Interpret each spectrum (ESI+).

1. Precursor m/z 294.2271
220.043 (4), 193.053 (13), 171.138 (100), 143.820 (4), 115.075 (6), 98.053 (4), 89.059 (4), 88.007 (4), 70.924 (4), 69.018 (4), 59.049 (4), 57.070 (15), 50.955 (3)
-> Tentative composition C14H32NO5+. Some main peaks are unassigned, so the spectrum may be mixed. tR 354 s.

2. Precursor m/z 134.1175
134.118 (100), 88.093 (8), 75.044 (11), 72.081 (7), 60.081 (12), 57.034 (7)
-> The ion is C6H16NO2+. tR 357 s.
Annotated peaks: m/z 134.118 C6H16NO2+ (precursor) | m/z 75.044 C3H7O2+ loss of C3H9N | m/z 72.081 C4H10N+ loss of C2H6O2 | m/z 60.081 C3H10N+ loss of C3H6O2 | m/z 57.034 C3H5O+ loss of C3H11NO
Candidates for C6H16NO2 [M]+, with the chance of each: 2,3-dihydroxypropyl(trimethyl)azanium, C[N+](C)(C)CC(O)CO (0.20) | 2-hydroperoxypropyl(trimethyl)azanium, CC(C[N+](C)(C)C)OO (0.04) | not listed (0.76)

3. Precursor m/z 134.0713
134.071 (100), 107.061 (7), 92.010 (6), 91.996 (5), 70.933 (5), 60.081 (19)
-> Ion C7H8N3+, likely [M+H]+ of C7H7N3; structure open. tR 358 s.

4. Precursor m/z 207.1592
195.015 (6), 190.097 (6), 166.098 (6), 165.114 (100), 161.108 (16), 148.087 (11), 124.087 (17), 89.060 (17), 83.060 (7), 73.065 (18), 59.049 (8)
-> Ion C10H23O4+, likely [M+H]+ of C10H22O4; structure open. tR 358 s.

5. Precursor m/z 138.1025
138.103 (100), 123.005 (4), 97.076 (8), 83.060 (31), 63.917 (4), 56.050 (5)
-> Ion C7H12N3+, likely [M+H]+ of C7H11N3; structure open. tR 360 s.
Annotated peaks: m/z 138.103 C7H12N3+ (precursor) | m/z 97.076 C5H9N2+ loss of C2H3N | m/z 83.060 C4H7N2+ loss of C3H5N | m/z 56.050 C3H6N+ loss of C4H6N2

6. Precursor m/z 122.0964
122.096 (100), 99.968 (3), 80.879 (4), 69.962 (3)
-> The ion is C8H12N+. tR 361 s.

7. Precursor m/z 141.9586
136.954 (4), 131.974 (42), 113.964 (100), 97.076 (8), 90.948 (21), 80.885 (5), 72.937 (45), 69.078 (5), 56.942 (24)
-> Reads as inorganic or metal-containing ion. tR 362 s.

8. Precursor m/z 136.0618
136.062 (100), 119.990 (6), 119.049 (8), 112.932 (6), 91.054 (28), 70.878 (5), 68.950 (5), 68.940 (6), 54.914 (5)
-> Tentative composition C5H6N5+. tR 362 s.

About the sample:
Sample origin: Komagataella phaffii
Mass spectrometer: Q Exactive HF
Method: HILIC BEH Amide, positive mode, Q Exactive HF, ddMS2
Project: Komagataella phaffii metabolites BEH Amide 10mM HCOONH4 17min
Accession: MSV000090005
